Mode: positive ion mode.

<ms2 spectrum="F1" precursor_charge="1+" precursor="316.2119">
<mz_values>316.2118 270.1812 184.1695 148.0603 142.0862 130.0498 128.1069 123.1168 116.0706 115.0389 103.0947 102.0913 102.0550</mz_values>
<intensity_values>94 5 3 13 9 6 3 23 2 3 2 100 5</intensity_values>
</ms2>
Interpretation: Tentative composition C16H30NO5+. Estimated probability 0.84. Eluted at 1.8 min.
Possible structures for C16H29NO5 [M+H]+ (probability): CC1(C)CC(OC(=O)CCCC(=O)O)CC(C)(C)N1CCO (in silico) (0.12); other (0.88)
Fragment ions: m/z 102.0550 C4H8NO2+; m/z 102.0913 C5H12NO+; m/z 123.1168 C9H15+; m/z 130.0498 C5H8NO3+; m/z 142.0862 C7H12NO2+; m/z 148.0603 C5H10NO4+; m/z 316.2118 C16H30NO5+ (precursor)

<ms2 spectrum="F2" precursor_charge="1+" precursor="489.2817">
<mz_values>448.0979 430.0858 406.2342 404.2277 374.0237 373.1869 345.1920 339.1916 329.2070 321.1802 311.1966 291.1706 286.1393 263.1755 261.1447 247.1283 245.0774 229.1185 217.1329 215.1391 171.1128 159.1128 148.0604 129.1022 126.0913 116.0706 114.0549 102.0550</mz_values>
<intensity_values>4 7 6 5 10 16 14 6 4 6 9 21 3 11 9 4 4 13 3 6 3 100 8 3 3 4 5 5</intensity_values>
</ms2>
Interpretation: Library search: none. Formula: undetermined. Small ions: 159.1128 C7H15N2O2+, 102.0550 C4H8NO2+. Eluted at 1.8 min.

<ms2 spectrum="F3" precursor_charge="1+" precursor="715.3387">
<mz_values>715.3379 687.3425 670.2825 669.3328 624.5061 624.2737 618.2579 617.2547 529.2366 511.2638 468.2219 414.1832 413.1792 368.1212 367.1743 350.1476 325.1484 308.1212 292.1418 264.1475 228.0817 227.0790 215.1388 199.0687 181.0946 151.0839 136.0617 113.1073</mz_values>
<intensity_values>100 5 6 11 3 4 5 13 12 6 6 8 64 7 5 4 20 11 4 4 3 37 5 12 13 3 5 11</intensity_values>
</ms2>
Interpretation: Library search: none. Formula: undetermined. Precursor loses C2H7N to 670.2825, CH2O2 to 669.3328. Small ions: 113.1073 C6H13N2+. Eluted at 1.8 min.

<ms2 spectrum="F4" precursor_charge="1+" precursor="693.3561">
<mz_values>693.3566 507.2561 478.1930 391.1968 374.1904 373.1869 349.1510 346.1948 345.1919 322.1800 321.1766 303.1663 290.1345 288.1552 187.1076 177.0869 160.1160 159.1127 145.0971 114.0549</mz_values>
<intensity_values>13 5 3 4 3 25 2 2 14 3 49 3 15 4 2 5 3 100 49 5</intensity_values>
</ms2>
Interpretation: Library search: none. Candidate ion formulas, none certain: C30H53N4O14+ (95% of fragment height). Small ions: 145.0971 C6H13N2O2+. Eluted at 1.8 min.

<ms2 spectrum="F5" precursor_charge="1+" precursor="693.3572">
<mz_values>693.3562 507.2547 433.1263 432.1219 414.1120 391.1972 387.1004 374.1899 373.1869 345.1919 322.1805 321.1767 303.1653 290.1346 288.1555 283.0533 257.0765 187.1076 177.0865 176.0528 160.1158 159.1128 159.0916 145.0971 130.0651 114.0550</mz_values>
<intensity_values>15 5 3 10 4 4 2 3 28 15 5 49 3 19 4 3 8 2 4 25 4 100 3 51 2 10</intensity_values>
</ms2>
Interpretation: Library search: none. Formula: undetermined. Small ions: 145.0971 C6H13N2O2+, 114.0550 C5H8NO2+. Eluted at 1.9 min.

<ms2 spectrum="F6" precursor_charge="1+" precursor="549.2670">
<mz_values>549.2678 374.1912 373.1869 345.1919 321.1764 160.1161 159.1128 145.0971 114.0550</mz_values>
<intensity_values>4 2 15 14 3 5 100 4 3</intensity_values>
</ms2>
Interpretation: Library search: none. Candidate ion formulas, none certain: C27H42N4O4PS+ (100% of fragment height). Eluted at 2.3 min.

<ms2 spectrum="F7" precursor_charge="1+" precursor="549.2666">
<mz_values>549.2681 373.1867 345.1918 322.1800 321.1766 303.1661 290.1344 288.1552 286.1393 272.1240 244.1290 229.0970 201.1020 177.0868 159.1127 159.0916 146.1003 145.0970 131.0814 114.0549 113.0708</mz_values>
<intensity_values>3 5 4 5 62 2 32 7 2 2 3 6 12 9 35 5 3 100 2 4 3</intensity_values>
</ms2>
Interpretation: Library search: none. Candidate ion formulas, none certain: C25H37N6O8+ (97% of fragment height). Small ions: 145.0970 C6H13N2O2+. Eluted at 2.4 min.

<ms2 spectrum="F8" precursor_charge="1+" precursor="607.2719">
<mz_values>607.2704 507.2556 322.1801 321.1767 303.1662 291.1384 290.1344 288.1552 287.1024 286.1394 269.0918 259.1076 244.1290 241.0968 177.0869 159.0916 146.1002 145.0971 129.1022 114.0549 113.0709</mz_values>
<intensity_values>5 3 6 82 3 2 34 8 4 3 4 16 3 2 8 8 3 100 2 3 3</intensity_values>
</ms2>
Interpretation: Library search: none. Candidate ion formulas, none certain: C26H43N2O14+ (91% of fragment height); C27H39N6O10+ (97% of fragment height). Small ions: 159.0916 C10H11N2+, 145.0971 C6H13N2O2+. Eluted at 2.4 min.

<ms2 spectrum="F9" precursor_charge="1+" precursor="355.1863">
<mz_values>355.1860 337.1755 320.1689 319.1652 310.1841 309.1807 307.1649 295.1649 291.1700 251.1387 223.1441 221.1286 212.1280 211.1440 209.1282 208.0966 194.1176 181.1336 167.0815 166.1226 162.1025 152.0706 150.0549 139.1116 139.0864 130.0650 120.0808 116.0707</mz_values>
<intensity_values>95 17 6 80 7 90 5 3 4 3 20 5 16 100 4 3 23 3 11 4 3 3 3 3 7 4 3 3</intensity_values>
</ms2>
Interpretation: Tentatively CC(C)CC1C(=O)N2CCCC2C2(O)OC(C(=O)O)(C(C)C)C(=O)N12 or a related isomer (C17H26N2O6, [M+H]+). Estimated probability 0.50. Eluted at 2.5 min.
Possible structures for C17H26N2O6 [M+H]+ (probability): CC(C)CC1C(=O)N2CCCC2C2(O)OC(C(=O)O)(C(C)C)C(=O)N12 (0.27); other (0.73)
Fragment ions: m/z 139.0864 C7H11N2O+; m/z 166.1226 C10H16NO+; m/z 167.0815 C8H11N2O2+; m/z 194.1176 C11H16NO2+; m/z 211.1440 C11H19N2O2+; m/z 212.1280 C11H18NO3+; m/z 221.1286 C12H17N2O2+; m/z 223.1441 C12H19N2O2+; m/z 291.1700 C16H23N2O3+ loss of CH2O2 + H2O; m/z 307.1649 C16H23N2O4+ loss of CH4O2; m/z 309.1807 C16H25N2O4+ loss of CH2O2; m/z 319.1652 C17H23N2O4+ loss of 2 H2O; m/z 337.1755 C17H25N2O5+ loss of H2O; m/z 355.1860 C17H27N2O6+ (precursor)

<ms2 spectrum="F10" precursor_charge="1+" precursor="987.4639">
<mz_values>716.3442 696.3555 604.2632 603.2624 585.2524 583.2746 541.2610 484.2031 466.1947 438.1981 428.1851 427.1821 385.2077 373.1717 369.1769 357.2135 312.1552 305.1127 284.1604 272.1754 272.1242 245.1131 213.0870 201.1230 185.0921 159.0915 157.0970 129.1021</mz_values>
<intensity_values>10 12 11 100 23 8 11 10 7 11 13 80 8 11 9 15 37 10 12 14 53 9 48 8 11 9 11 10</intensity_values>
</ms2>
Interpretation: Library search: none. Formula: undetermined. Small ions: 159.0915 C10H11N2+. Eluted at 3.0 min.

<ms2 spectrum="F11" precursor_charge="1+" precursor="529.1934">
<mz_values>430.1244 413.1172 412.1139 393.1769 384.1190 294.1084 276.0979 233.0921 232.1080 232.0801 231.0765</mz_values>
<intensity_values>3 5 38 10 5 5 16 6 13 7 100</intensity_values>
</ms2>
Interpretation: Tentative composition C25H29N4O9+. Another ion of the same compound would help confirm this. Estimated probability 0.58. Eluted at 3.6 min.
Fragment ions: m/z 231.0765 C12H11N2O3+; m/z 232.1080 C12H14N3O2+; m/z 233.0921 C12H13N2O3+; m/z 276.0979 C13H14N3O4+; m/z 294.1084 C13H16N3O5+; m/z 384.1190 C19H18N3O6+; m/z 393.1769 C18H25N4O6+; m/z 412.1139 C20H18N3O7+

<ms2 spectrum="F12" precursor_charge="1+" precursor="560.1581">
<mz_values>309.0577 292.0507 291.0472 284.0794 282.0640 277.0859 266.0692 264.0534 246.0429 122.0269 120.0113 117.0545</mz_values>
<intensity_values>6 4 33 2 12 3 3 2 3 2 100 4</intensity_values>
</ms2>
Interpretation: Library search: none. Candidate ion formulas, none certain: C27H30NO10S+ (100% of fragment height). If C27H30NO10S+: main product ions: 309.0577 C18H13O3S+, 291.0472 C18H11O2S+, 282.0640 C9H16NO7S+, 120.0113 C3H6NO2S+. Eluted at 3.7 min.

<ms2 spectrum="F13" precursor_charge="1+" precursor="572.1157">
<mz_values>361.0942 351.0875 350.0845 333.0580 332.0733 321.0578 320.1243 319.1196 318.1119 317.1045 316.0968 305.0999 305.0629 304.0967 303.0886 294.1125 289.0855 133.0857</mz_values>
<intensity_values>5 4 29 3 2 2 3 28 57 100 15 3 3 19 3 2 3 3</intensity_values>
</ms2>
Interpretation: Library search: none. Candidate ion formulas, none certain: C28H23NNaO11+ (100% of fragment height). Eluted at 4.1 min.

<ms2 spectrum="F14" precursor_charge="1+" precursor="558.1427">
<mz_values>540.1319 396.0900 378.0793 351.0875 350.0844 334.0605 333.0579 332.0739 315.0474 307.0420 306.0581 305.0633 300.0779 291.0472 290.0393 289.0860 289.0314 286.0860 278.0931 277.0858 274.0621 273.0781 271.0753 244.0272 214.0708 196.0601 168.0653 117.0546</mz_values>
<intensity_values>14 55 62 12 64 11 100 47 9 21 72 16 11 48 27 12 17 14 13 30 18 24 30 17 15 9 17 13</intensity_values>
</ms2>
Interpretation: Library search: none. Candidate ion formulas, none certain: C27H28NO10S+ (100% of fragment height); C21H29NNaO15+ (100% of fragment height). Top candidate: [M+H]+ of C27H27NO10S. If C27H28NO10S+: peaks explained: 540.1319 C27H26NO9S+, 396.0900 C21H18NO5S+, 378.0793 C21H16NO4S+, 350.0844 C20H16NO3S+, 333.0579 C20H13O3S+, 332.0739 C20H14NO2S+, 315.0474 C20H11O2S+, 307.0420 C18H11O3S+, 306.0581 C18H12NO2S+, 305.0633 C19H13O2S+, 291.0472 C18H11O2S+, 289.0860 C19H13O3+, 286.0860 C19H12NO2+, 277.0858 C18H13O3+, 273.0781 C12H17O5S+, 271.0753 C19H11O2+, 244.0272 C9H10NO5S+, 214.0708 C9H12NO5+, 196.0601 C9H10NO4+, 168.0653 C8H10NO3+, 117.0546 C5H9O3+. Precursor loses H2O to 540.1319, C6H10O5 to 396.0900, C6H12O6 to 378.0793. Eluted at 4.2 min.

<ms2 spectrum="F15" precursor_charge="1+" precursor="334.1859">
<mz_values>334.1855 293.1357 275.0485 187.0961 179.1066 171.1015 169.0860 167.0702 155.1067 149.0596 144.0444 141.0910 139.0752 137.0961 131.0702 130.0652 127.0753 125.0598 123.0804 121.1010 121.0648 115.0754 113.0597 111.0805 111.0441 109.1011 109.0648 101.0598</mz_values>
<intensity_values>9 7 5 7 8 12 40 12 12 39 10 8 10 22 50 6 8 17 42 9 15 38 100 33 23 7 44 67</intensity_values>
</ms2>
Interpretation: C15H28NO7+; most likely C15H24O7 as [M+NH4]+. No structure assigned. Estimated probability 0.87. Eluted at 4.5 min.
Fragment ions: m/z 101.0598 C5H9O2+; m/z 109.0648 C7H9O+; m/z 109.1011 C8H13+; m/z 111.0441 C6H7O2+; m/z 111.0805 C7H11O+; m/z 113.0597 C6H9O2+; m/z 115.0754 C6H11O2+; m/z 121.0648 C8H9O+; m/z 121.1010 C9H13+; m/z 123.0804 C8H11O+; m/z 125.0598 C7H9O2+; m/z 127.0753 C7H11O2+; m/z 131.0702 C6H11O3+; m/z 137.0961 C9H13O+; m/z 139.0752 C8H11O2+; m/z 141.0910 C8H13O2+; m/z 149.0596 C9H9O2+; m/z 155.1067 C9H15O2+; m/z 167.0702 C9H11O3+; m/z 169.0860 C9H13O3+; m/z 171.1015 C9H15O3+; m/z 179.1066 C11H15O2+; m/z 187.0961 C9H15O4+; m/z 334.1855 C15H28NO7+ (precursor)

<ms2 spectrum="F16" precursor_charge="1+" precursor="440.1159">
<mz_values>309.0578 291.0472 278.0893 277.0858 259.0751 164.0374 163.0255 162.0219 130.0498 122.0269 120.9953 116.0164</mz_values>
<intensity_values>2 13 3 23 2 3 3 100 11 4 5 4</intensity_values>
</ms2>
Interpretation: Tentative composition C23H22NO6S+. Estimated probability 0.64. Eluted at 4.5 min.
Fragment ions: m/z 120.9953 C3H5O3S+; m/z 122.0269 C3H8NO2S+; m/z 130.0498 C5H8NO3+; m/z 162.0219 C5H8NO3S+; m/z 277.0858 C18H13O3+; m/z 291.0472 C18H11O2S+

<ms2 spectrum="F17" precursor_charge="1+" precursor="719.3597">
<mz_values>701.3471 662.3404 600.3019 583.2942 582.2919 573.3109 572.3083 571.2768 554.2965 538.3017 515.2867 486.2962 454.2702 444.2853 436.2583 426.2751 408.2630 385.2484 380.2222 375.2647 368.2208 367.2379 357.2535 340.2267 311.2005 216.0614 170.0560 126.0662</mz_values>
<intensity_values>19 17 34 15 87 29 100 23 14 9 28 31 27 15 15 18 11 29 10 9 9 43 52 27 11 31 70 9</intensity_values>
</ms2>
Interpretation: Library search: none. Candidate ion formulas, none certain: C34H51N6O11+ (100% of fragment height). Precursor loses H2O to 701.3471. Small ions: 126.0662 C5H8N3O+. Eluted at 4.7 min.

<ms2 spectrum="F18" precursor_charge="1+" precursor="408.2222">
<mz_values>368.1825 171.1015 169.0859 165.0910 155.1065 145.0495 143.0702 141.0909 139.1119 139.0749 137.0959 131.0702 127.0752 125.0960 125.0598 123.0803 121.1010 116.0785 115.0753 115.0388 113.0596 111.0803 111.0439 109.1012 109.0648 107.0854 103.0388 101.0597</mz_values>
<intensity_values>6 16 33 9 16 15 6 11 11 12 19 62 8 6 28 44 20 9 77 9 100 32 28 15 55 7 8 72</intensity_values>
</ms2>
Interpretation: C18H34NO9+; most likely C18H30O9 as [M+NH4]+. No structure assigned. Estimated probability 0.76. Eluted at 4.7 min.
Fragment ions: m/z 101.0597 C5H9O2+; m/z 103.0388 C4H7O3+; m/z 107.0854 C8H11+; m/z 109.0648 C7H9O+; m/z 109.1012 C8H13+; m/z 111.0439 C6H7O2+; m/z 111.0803 C7H11O+; m/z 113.0596 C6H9O2+; m/z 115.0388 C5H7O3+; m/z 115.0753 C6H11O2+; m/z 121.1010 C9H13+; m/z 123.0803 C8H11O+; m/z 125.0598 C7H9O2+; m/z 125.0960 C8H13O+; m/z 127.0752 C7H11O2+; m/z 131.0702 C6H11O3+; m/z 137.0959 C9H13O+; m/z 139.0749 C8H11O2+; m/z 139.1119 C9H15O+; m/z 141.0909 C8H13O2+; m/z 143.0702 C7H11O3+; m/z 145.0495 C6H9O4+; m/z 155.1065 C9H15O2+; m/z 165.0910 C10H13O2+; m/z 169.0859 C9H13O3+; m/z 171.1015 C9H15O3+

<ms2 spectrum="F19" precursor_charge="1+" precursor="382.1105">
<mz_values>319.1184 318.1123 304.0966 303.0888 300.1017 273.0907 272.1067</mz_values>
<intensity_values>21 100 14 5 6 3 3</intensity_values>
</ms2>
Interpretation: Tentative composition C21H20NO4S+. Estimated probability 0.51. Eluted at 5.0 min.
Fragment ions: m/z 300.1017 C20H14NO2+ loss of CH6O2S; m/z 304.0966 C19H14NO3+ loss of C2H6OS; m/z 318.1123 C20H16NO3+ loss of CH4OS

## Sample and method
Organism: Streptomyces sp.
Instrument: Q Exactive
Medium: ISP-2 agar
Extract: methanol
Method: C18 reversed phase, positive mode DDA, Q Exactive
Time: 14 days
Material: culture extract
Data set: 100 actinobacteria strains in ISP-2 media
